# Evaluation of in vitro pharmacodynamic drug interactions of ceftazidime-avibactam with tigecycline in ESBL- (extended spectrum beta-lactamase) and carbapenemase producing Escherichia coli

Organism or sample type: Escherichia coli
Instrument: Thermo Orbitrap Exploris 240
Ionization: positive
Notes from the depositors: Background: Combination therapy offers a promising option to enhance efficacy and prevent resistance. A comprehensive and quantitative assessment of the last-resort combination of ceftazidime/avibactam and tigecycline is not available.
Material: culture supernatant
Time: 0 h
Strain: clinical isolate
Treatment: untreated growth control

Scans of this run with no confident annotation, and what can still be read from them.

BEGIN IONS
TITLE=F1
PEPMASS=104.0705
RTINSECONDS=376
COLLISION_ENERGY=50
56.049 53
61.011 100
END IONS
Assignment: Ion formula C4H10NO2+; adduct and structure open. This scan alone may not settle the call. Some main peaks are unassigned, so the spectrum may be mixed. The spectrum may be mixed.

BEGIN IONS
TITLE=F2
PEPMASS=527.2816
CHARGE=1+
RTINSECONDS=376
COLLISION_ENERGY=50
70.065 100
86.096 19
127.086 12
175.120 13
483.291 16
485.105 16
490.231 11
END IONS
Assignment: Neutral losses: CO2 to 483.291. Fragments with one fitting formula: 127.086 C6H11N2O+, 86.096 C5H12N+, 70.065 C4H8N+. Possible markers: 86.096 (leucine or isoleucine immonium), 70.065 (proline immonium). Candidate ion formulas, none certain: C23H39N6O8+ 0.14.

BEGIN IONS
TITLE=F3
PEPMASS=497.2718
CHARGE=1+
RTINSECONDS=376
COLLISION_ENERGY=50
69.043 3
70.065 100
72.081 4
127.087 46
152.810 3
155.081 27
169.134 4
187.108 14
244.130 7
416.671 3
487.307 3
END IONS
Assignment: Tentatively CC(NC(=O)C1CCCN1C(=O)CNC(=O)C(NC(=O)C1CCCN1C(=O)CN)C(C)C)C(=O)O or a related isomer (C22H36N6O7, [M+H]+). Class: Polypeptides. Confidence 0.55.
Peaks:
- 70.065: C4H8N+
- 127.087: C6H11N2O+
- 155.081: C7H11N2O2+
- 187.108: C8H15N2O3+
- 244.130: C10H18N3O4+
Possible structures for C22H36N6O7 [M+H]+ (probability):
- CC(NC(=O)C1CCCN1C(=O)CNC(=O)C(NC(=O)C1CCCN1C(=O)CN)C(C)C)C(=O)O: 55%
- other: 45%

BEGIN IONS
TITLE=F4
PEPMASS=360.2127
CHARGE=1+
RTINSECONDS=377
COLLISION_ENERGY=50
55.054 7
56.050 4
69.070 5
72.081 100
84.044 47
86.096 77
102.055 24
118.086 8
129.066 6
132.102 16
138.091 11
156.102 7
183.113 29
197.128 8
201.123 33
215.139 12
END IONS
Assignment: Tentatively Glu-Val-Leu, CC(C)CC(NC(=O)C(NC(=O)C(N)CCC(=O)O)C(C)C)C(=O)O or a related isomer (C16H29N3O6, [M+H]+). Class: Polypeptides. Confidence 0.52.
Peaks:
- 55.054: C4H7+
- 56.050: C3H6N+
- 69.070: C5H9+
- 72.081: C4H10N+
- 84.044: C4H6NO+
- 86.096: C5H12N+
- 102.055: C4H8NO2+
- 118.086: C5H12NO2+
- 129.066: C5H9N2O2+
- 132.102: C6H14NO2+
- 138.091: C8H12NO+
- 156.102: C8H14NO2+
- 183.113: C9H15N2O2+ (C7H15NO4 lost)
- 197.128: C10H17N2O2+ (C6H13NO4 lost)
- 201.123: C9H17N2O3+ (C7H13NO3 lost)
- 215.139: C10H19N2O3+ (C6H11NO3 lost)
Possible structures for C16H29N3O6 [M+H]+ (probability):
- Glu-Val-Ile, CCC(C)C(NC(=O)C(NC(=O)C(N)CCC(=O)O)C(C)C)C(=O)O: 30%
- Glu-Val-Leu, CC(C)CC(NC(=O)C(NC(=O)C(N)CCC(=O)O)C(C)C)C(=O)O: 10%
- other: 60%

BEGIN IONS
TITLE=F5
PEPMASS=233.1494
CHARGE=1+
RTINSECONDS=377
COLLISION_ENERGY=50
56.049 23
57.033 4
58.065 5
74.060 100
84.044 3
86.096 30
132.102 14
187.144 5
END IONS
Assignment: Ion C10H21N2O4+, likely [M+H]+ of C10H20N2O4; structure open. Class: Carboxylic acids and derivatives. Confidence 0.99.
Peaks:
- 56.049: C3H6N+ (C7H15NO4 lost)
- 57.033: C3H5O+ (C7H16N2O3 lost)
- 58.065: C3H8N+ (C7H13NO4 lost)
- 74.060: C3H8NO+ (C7H13NO3 lost)
- 86.096: C5H12N+ (C5H9NO4 lost)
- 132.102: C6H14NO2+ (C4H7NO2 lost)
- 187.144: C9H19N2O2+ (CH2O2 lost)
Possible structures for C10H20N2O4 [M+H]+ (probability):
- Threonylleucine, CC(C)CC(NC(=O)C(N)C(C)O)C(=O)O: 30%
- Thr-Ile, CCC(C)C(NC(=O)C(N)C(C)O)C(=O)O: 10%
- other: 60%

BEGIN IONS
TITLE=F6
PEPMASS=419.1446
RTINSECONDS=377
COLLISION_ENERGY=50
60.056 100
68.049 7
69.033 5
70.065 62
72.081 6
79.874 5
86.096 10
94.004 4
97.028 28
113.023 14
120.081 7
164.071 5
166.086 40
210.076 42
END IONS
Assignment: Fragments with one fitting formula: 120.081 C8H10N+, 113.023 C5H5O3+, 97.028 C5H5O2+, 86.096 C5H12N+, 72.081 C4H10N+, 70.065 C4H8N+, 68.049 C4H6N+. Possible markers: 70.065 (proline immonium). The spectrum may be mixed.

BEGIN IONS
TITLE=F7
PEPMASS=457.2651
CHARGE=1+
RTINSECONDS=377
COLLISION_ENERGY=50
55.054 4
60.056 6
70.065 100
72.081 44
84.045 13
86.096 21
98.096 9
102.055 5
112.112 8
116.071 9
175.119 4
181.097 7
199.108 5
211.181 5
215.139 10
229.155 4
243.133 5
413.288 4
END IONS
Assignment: Ion C21H37N4O7+, likely [M+H]+ of C21H36N4O7; structure open. Confidence 0.89.
Peaks:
- 70.065: C4H8N+
- 72.081: C4H10N+
- 84.045: C4H6NO+
- 86.096: C5H12N+
- 98.096: C6H12N+
- 102.055: C4H8NO2+
- 112.112: C7H14N+
- 116.071: C5H10NO2+
- 181.097: C9H13N2O2+
- 199.108: C9H15N2O3+
- 211.181: C12H23N2O+
- 215.139: C10H19N2O3+
- 243.133: C11H19N2O4+

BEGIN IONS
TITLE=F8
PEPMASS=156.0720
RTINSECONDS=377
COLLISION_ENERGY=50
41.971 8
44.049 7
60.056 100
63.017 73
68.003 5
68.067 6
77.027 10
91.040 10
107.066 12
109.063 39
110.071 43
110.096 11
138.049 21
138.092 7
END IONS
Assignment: Fragments with one fitting formula: 110.096 C7H12N+.
